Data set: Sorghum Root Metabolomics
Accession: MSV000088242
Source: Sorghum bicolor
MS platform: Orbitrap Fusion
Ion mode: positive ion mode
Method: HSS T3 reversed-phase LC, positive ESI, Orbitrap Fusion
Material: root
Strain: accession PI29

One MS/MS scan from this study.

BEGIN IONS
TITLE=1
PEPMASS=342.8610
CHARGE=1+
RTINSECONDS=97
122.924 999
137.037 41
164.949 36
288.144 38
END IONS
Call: Likely inorganic or metal-containing ion.
